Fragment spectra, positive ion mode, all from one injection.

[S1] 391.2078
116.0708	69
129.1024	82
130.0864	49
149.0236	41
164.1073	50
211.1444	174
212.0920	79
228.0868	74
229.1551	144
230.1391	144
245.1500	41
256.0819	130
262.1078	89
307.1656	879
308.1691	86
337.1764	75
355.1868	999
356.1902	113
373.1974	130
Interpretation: Tentative composition C17H31N2O8+. (p = 0.76). Elutes at 41 s.
Peak formulas, by exact mass: 116.0708 = C5H10NO2+; 130.0864 = C6H12NO2+; 149.0236 = C8H5O3+; 164.1073 = C10H14NO+; 211.1444 = C11H19N2O2+; 212.0920 = C10H14NO4+; 228.0868 = C10H14NO5+; 229.1551 = C11H21N2O3+; 230.1391 = C11H20NO4+; 245.1500 = C11H21N2O4+; 262.1078 = C14H16NO4+; 307.1656 = C16H23N2O4+ (loss of CH8O4); 337.1764 = C17H25N2O5+ (loss of 3 H2O); 355.1868 = C17H27N2O6+ (loss of 2 H2O); 373.1974 = C17H29N2O7+ (loss of H2O)

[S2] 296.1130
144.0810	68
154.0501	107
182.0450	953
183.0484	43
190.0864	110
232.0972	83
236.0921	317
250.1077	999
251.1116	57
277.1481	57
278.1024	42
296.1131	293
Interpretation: [M+H]+ of C14H17NO6; best candidate, uncertain: 2-[[(1R)-1-carboxy-2-phenylethyl]amino]pentanedioic acid, O=C(O)CCC(NC(Cc1ccccc1)C(=O)O)C(=O)O. Class: Carboxylic acids and derivatives. (p = 0.56). Elutes at 41 s.
Peak formulas, by exact mass: 144.0810 = C10H10N+; 154.0501 = C7H8NO3+; 182.0450 = C8H8NO4+; 190.0864 = C11H12NO2+; 232.0972 = C13H14NO3+ (loss of CH2O2 + H2O); 236.0921 = C12H14NO4+ (loss of C2H4O2); 250.1077 = C13H16NO4+ (loss of CH2O2); 278.1024 = C14H16NO5+ (loss of H2O); 296.1131 = precursor
Possible structures for C14H17NO6 [M+H]+ (probability): 2-[[(1R)-1-carboxy-2-phenylethyl]amino]pentanedioic acid, O=C(O)CCC(NC(Cc1ccccc1)C(=O)O)C(=O)O: 0.56; 2-[(1-carboxy-3-phenylpropyl)amino]butanedioic acid, O=C(O)CC(NC(CCc1ccccc1)C(=O)O)C(=O)O: 0.04; other: 0.40

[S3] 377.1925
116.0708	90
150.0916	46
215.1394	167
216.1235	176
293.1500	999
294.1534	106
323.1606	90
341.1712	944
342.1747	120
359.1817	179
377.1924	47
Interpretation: Likely formula C16H28N2O8 ([M+H]+, ion C16H29N2O8+). Class: Carboxylic acids and derivatives. (p = 0.87). Elutes at 42 s.
Peak formulas, by exact mass: 116.0708 = C5H10NO2+; 150.0916 = C9H12NO+; 215.1394 = C10H19N2O3+; 216.1235 = C10H18NO4+; 293.1500 = C15H21N2O4+ (loss of CH8O4); 323.1606 = C16H23N2O5+ (loss of 3 H2O); 341.1712 = C16H25N2O6+ (loss of 2 H2O); 359.1817 = C16H27N2O7+ (loss of H2O); 377.1924 = precursor
Possible structures for C16H28N2O8 [M+H]+ (probability): CC(C)C(NCC(=O)C(O)C(O)C(O)CO)C(=O)N1CCCC1C(=O)O (in silico): 0.12; other: 0.88

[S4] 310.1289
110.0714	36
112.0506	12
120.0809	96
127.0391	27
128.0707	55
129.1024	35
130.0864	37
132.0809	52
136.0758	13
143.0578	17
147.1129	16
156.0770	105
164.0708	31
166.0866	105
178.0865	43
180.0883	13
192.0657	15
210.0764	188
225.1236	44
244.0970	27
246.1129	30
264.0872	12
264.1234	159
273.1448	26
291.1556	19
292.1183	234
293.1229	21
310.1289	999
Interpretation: Likely formula C15H19NO6 ([M+H]+, ion C15H20NO6+). Class: Carboxylic acids and derivatives. (p = 0.87). Elutes at 42 s.
Peak formulas, by exact mass: 127.0391 = C6H7O3+; 128.0707 = C6H10NO2+; 130.0864 = C6H12NO2+; 132.0809 = C9H10N+; 136.0758 = C8H10NO+; 164.0708 = C9H10NO2+; 166.0866 = C9H12NO2+; 178.0865 = C10H12NO2+; 192.0657 = C10H10NO3+; 210.0764 = C10H12NO4+; 244.0970 = C14H14NO3+ (loss of CH6O3); 246.1129 = C14H16NO3+ (loss of CH2O2 + H2O); 264.0872 = C13H14NO5+ (loss of C2H6O); 264.1234 = C14H18NO4+ (loss of CH2O2); 292.1183 = C15H18NO5+ (loss of H2O); 310.1289 = precursor

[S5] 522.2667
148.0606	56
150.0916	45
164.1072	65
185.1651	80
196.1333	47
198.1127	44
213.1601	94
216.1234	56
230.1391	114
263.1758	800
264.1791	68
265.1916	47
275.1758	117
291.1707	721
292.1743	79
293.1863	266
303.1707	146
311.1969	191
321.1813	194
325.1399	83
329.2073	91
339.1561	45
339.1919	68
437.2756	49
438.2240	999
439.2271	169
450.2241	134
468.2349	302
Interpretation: Neutral losses: 3 H2O to 468.2349. By mass alone: 164.1072 C10H14NO+. Elutes at 42 s.

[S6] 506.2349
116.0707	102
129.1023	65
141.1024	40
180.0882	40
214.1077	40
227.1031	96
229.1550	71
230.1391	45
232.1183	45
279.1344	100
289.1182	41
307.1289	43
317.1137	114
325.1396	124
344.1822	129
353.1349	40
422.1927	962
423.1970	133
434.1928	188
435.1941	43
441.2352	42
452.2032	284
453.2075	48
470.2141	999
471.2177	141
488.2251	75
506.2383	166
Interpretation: Likely formula C21H35N3O11 ([M+H]+, ion C21H36N3O11+). (p = 0.84). Elutes at 43 s.
Peak formulas, by exact mass: 116.0707 = C5H10NO2+; 141.1024 = C7H13N2O+; 214.1077 = C10H16NO4+; 227.1031 = C10H15N2O4+; 229.1550 = C11H21N2O3+; 230.1391 = C11H20NO4+; 232.1183 = C10H18NO5+; 279.1344 = C14H19N2O4+; 325.1396 = C15H21N2O6+; 344.1822 = C15H26N3O6+; 422.1927 = C20H28N3O7+ (loss of CH8O4); 434.1928 = C21H28N3O7+ (loss of H8O4); 452.2032 = C21H30N3O8+ (loss of 3 H2O); 470.2141 = C21H32N3O9+ (loss of 2 H2O); 488.2251 = C21H34N3O10+ (loss of H2O); 506.2383 = precursor

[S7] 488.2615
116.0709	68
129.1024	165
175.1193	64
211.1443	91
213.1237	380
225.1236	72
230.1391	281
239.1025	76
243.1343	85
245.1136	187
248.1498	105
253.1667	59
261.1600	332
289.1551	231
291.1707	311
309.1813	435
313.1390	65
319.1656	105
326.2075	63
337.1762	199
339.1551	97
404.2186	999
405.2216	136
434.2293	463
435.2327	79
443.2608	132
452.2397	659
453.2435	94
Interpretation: Likely formula C22H37N3O9 ([M+H]+, ion C22H38N3O9+). (p = 0.74). Elutes at 44 s.
Peak formulas, by exact mass: 116.0709 = C5H10NO2+; 211.1443 = C11H19N2O2+; 213.1237 = C10H17N2O3+; 225.1236 = C11H17N2O3+; 230.1391 = C11H20NO4+; 239.1025 = C11H15N2O4+; 243.1343 = C11H19N2O4+; 245.1136 = C10H17N2O5+; 248.1498 = C11H22NO5+; 261.1600 = C15H21N2O2+; 291.1707 = C16H23N2O3+; 309.1813 = C16H25N2O4+; 313.1390 = C14H21N2O6+; 326.2075 = C16H28N3O4+; 337.1762 = C17H25N2O5+; 339.1551 = C16H23N2O6+; 404.2186 = C21H30N3O5+ (loss of CH8O4); 434.2293 = C22H32N3O6+ (loss of 3 H2O); 452.2397 = C22H34N3O7+ (loss of 2 H2O)

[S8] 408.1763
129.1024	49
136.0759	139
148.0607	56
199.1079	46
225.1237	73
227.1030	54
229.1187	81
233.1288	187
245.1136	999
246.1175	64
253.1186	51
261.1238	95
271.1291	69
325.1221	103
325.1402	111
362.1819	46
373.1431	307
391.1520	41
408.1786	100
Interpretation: Tentatively Tyr-Pro-Glu, NC(Cc1ccc(O)cc1)C(=O)N1CCCC1C(=O)NC(CCC(=O)O)C(=O)O or a related isomer (C19H25N3O7, [M+H]+). (p = 0.52). Elutes at 45 s.
Peak formulas, by exact mass: 136.0759 = C8H10NO+; 148.0607 = C5H10NO4+; 199.1079 = C9H15N2O3+; 225.1237 = C11H17N2O3+; 227.1030 = C10H15N2O4+; 229.1187 = C10H17N2O4+; 233.1288 = C13H17N2O2+; 245.1136 = C10H17N2O5+; 253.1186 = C12H17N2O4+; 261.1238 = C14H17N2O3+; 271.1291 = C12H19N2O5+; 325.1402 = C15H21N2O6+ (loss of C4H5NO); 391.1520 = C19H23N2O7+ (loss of NH3); 408.1786 = precursor
Possible structures for C19H25N3O7 [M+H]+ (probability): Tyr-Pro-Glu, NC(Cc1ccc(O)cc1)C(=O)N1CCCC1C(=O)NC(CCC(=O)O)C(=O)O: 0.34; other: 0.66

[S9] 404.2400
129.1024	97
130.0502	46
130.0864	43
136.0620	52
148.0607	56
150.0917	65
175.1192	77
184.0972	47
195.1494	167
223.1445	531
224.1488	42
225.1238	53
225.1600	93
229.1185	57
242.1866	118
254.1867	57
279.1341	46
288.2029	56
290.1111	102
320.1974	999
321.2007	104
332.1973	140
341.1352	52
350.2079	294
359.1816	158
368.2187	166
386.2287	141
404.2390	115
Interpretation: Likely formula C18H33N3O7 ([M+H]+, ion C18H34N3O7+). (p = 0.79). Elutes at 46 s.
Peak formulas, by exact mass: 130.0502 = C5H8NO3+; 130.0864 = C6H12NO2+; 148.0607 = C5H10NO4+; 150.0917 = C9H12NO+; 184.0972 = C9H14NO3+; 195.1494 = C11H19N2O+; 223.1445 = C12H19N2O2+; 225.1238 = C11H17N2O3+; 225.1600 = C12H21N2O2+; 229.1185 = C10H17N2O4+; 242.1866 = C12H24N3O2+; 254.1867 = C13H24N3O2+; 290.1111 = C11H18N2O7+•; 320.1974 = C17H26N3O3+ (loss of CH8O4); 332.1973 = C18H26N3O3+ (loss of H8O4); 350.2079 = C18H28N3O4+ (loss of 3 H2O); 359.1816 = C16H27N2O7+ (loss of C2H7N); 368.2187 = C18H30N3O5+ (loss of 2 H2O); 386.2287 = C18H32N3O6+ (loss of H2O); 404.2390 = precursor

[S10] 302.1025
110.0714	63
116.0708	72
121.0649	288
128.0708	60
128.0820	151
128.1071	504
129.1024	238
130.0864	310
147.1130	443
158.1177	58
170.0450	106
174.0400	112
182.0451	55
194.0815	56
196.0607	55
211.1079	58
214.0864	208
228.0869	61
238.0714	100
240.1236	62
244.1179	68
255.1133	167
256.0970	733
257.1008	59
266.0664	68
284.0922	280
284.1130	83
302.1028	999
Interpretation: Tentative composition C16H16NO5+. Elutes at 46 s.

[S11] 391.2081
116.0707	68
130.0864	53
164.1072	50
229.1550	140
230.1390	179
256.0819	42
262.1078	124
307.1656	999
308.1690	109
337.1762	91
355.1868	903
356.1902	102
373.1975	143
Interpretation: Tentative composition C17H31N2O8+. (p = 0.76). Elutes at 46 s.
Peak formulas, by exact mass: 116.0707 = C5H10NO2+; 130.0864 = C6H12NO2+; 164.1072 = C10H14NO+; 229.1550 = C11H21N2O3+; 230.1390 = C11H20NO4+; 262.1078 = C14H16NO4+; 307.1656 = C16H23N2O4+ (loss of CH8O4); 337.1762 = C17H25N2O5+ (loss of 3 H2O); 355.1868 = C17H27N2O6+ (loss of 2 H2O); 373.1975 = C17H29N2O7+ (loss of H2O)

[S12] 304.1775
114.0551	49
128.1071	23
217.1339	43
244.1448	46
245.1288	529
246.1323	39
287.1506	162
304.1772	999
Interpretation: Tentatively N=C(N)NCCCC1NC(=O)C(Cc2ccccc2)NC1=O or a related isomer (C15H21N5O2, [M+H]+). Class: Carboxylic acids and derivatives. (p = 0.64). Elutes at 48 s.
Peak formulas, by exact mass: 114.0551 = C5H8NO2+; 128.1071 = C7H14NO+; 217.1339 = C13H17N2O+ (loss of C2H5N3O); 244.1448 = C14H18N3O+ (loss of CH4N2O); 245.1288 = C14H17N2O2+ (loss of CH5N3); 287.1506 = C15H19N4O2+ (loss of NH3); 304.1772 = precursor
Possible structures for C15H21N5O2 [M+H]+ (probability): N=C(N)NCCCC1NC(=O)C(Cc2ccccc2)NC1=O: 0.64; other: 0.36

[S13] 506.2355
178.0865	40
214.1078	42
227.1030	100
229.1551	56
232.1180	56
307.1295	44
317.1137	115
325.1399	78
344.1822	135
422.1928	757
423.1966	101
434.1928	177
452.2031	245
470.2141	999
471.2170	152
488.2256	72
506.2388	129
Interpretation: Likely formula C21H35N3O11 ([M+H]+, ion C21H36N3O11+). (p = 0.84). Elutes at 48 s.
Peak formulas, by exact mass: 178.0865 = C10H12NO2+; 214.1078 = C10H16NO4+; 227.1030 = C10H15N2O4+; 229.1551 = C11H21N2O3+; 232.1180 = C10H18NO5+; 325.1399 = C15H21N2O6+; 344.1822 = C15H26N3O6+; 422.1928 = C20H28N3O7+ (loss of CH8O4); 434.1928 = C21H28N3O7+ (loss of H8O4); 452.2031 = C21H30N3O8+ (loss of 3 H2O); 470.2141 = C21H32N3O9+ (loss of 2 H2O); 488.2256 = C21H34N3O10+ (loss of H2O); 506.2388 = precursor

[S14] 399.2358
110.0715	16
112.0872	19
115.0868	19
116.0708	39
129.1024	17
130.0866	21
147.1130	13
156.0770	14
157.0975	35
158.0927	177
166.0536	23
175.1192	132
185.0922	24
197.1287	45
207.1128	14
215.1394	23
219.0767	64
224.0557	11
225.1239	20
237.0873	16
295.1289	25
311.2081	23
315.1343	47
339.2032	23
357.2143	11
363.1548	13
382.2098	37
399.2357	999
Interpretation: Tentatively CC(C)CC(NC(=O)C1CCC(=O)N1)C(=O)NC(CCCN=C(N)N)C(=O)O or a related isomer (C17H30N6O5, [M+H]+). (p = 0.51). Elutes at 49 s.
Peak formulas, by exact mass: 110.0715 = C5H8N3+; 112.0872 = C5H10N3+; 115.0868 = C5H11N2O+; 116.0708 = C5H10NO2+; 130.0866 = C6H12NO2+; 147.1130 = C6H15N2O2+; 156.0770 = C6H10N3O2+; 157.0975 = C7H13N2O2+; 158.0927 = C6H12N3O2+; 166.0536 = C11H6N2+•; 175.1192 = C6H15N4O2+; 185.0922 = C8H13N2O3+; 197.1287 = C10H17N2O2+; 207.1128 = C11H15N2O2+; 215.1394 = C10H19N2O3+; 219.0767 = C11H11N2O3+; 224.0557 = C10H10NO5+; 225.1239 = C11H17N2O3+; 237.0873 = C11H13N2O4+; 295.1289 = C14H19N2O5+; 311.2081 = C15H27N4O3+ (loss of C2H4N2O2); 339.2032 = C16H27N4O4+ (loss of CH4N2O); 357.2143 = C16H29N4O5+ (loss of CH2N2); 382.2098 = C17H28N5O5+ (loss of NH3); 399.2357 = precursor
Possible structures for C17H30N6O5 [M+H]+ (probability): CC(C)CC(NC(=O)C1CCC(=O)N1)C(=O)NC(CCCN=C(N)N)C(=O)O: 0.14; other: 0.86

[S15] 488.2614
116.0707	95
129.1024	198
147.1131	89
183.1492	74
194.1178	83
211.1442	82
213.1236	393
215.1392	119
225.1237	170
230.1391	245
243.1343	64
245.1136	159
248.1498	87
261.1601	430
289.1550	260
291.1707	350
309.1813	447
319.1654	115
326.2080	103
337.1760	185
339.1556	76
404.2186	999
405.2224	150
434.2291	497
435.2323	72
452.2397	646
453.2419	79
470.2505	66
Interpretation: Likely formula C22H37N3O9 ([M+H]+, ion C22H38N3O9+). (p = 0.81). Elutes at 49 s.
Peak formulas, by exact mass: 116.0707 = C5H10NO2+; 147.1131 = C6H15N2O2+; 183.1492 = C10H19N2O+; 194.1178 = C11H16NO2+; 211.1442 = C11H19N2O2+; 213.1236 = C10H17N2O3+; 215.1392 = C10H19N2O3+; 225.1237 = C11H17N2O3+; 230.1391 = C11H20NO4+; 243.1343 = C11H19N2O4+; 245.1136 = C10H17N2O5+; 248.1498 = C11H22NO5+; 261.1601 = C15H21N2O2+; 291.1707 = C16H23N2O3+; 309.1813 = C16H25N2O4+; 326.2080 = C16H28N3O4+; 337.1760 = C17H25N2O5+; 339.1556 = C16H23N2O6+; 404.2186 = C21H30N3O5+ (loss of CH8O4); 434.2291 = C22H32N3O6+ (loss of 3 H2O); 452.2397 = C22H34N3O7+ (loss of 2 H2O); 470.2505 = C22H36N3O8+ (loss of H2O)
Possible structures for C22H37N3O9 [M+H]+ (probability): CC(C)CC(NCC(=O)C(O)C(O)C(O)CO)C(=O)N1CCCC1C(=O)N1CCCC1C(=O)O (in silico): 0.09; CCC(C)C(NCC(=O)C(O)C(O)C(O)CO)C(=O)N1CCCC1C(=O)N1CCCC1C(=O)O (in silico): 0.05; other: 0.86

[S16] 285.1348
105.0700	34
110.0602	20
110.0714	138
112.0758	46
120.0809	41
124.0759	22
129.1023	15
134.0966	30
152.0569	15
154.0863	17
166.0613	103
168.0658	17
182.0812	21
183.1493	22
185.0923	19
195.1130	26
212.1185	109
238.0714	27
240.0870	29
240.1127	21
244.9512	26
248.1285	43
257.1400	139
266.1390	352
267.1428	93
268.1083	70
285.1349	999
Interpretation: Tentative composition C15H17N4O2+. (p = 0.70). Elutes at 51 s.
Peak formulas, by exact mass: 105.0700 = C8H9+; 110.0602 = C6H8NO+; 110.0714 = C5H8N3+; 124.0759 = C7H10NO+; 134.0966 = C9H12N+; 154.0863 = C8H12NO2+; 166.0613 = C7H8N3O2+; 212.1185 = C13H14N3+ (loss of C2H3NO2); 240.1127 = C14H14N3O+ (loss of CH3NO); 257.1400 = C14H17N4O+ (loss of CO); 268.1083 = C15H14N3O2+ (loss of NH3); 285.1349 = precursor
Possible structures for C15H16N4O2 [M+H]+ (probability): CYCLO(-HIS-PHE), O=C1NC(Cc2cnc[nH]2)C(=O)NC1Cc1ccccc1: 0.34; other: 0.66

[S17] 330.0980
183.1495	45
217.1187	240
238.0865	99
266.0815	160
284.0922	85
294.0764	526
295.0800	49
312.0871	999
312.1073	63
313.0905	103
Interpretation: Likely formula C17H15NO6 ([M+H]+, ion C17H16NO6+). (p = 0.84). Elutes at 52 s.
Peak formulas, by exact mass: 238.0865 = C15H12NO2+ (loss of C2H4O4); 266.0815 = C16H12NO3+ (loss of CH2O2 + H2O); 284.0922 = C16H14NO4+ (loss of CH2O2); 294.0764 = C17H12NO4+ (loss of 2 H2O); 312.0871 = C17H14NO5+ (loss of H2O)

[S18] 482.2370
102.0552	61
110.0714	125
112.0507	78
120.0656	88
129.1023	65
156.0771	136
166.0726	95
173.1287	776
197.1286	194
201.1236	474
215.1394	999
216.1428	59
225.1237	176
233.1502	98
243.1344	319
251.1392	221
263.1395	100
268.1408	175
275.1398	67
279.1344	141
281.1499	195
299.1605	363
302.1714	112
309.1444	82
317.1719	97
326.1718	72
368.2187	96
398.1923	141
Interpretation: Tentative composition C19H36N3O11+. (p = 0.68). Elutes at 54 s.
Peak formulas, by exact mass: 102.0552 = C4H8NO2+; 110.0714 = C5H8N3+; 112.0507 = C4H6N3O+; 156.0771 = C6H10N3O2+; 173.1287 = C8H17N2O2+; 197.1286 = C10H17N2O2+; 201.1236 = C9H17N2O3+; 215.1394 = C10H19N2O3+; 225.1237 = C11H17N2O3+; 233.1502 = C10H21N2O4+; 243.1344 = C11H19N2O4+; 251.1392 = C13H19N2O3+; 263.1395 = C14H19N2O3+; 268.1408 = C13H20N2O4+•; 299.1605 = C14H23N2O5+; 302.1714 = C13H24N3O5+; 317.1719 = C14H25N2O6+; 368.2187 = C18H30N3O5+; 398.1923 = C18H28N3O7+ (loss of CH8O4)

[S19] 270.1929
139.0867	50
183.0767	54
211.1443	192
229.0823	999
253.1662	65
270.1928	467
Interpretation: Ion formula C12H24N5O2+; adduct and structure open. A better scan would help confirm this. Some main peaks are unassigned, so the spectrum may be mixed. Elutes at 55 s.

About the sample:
Species: Bradyrhizobium sp. CF659
Mass spectrometer: Q Exactive
Strain: Bradyrhizobium sp. CF659
Medium: R2A
Material: culture supernatant
Extract: methanol-water (1:1)
Method: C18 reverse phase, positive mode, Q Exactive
Data set: Populus trees 153 microbial isolates
Accession: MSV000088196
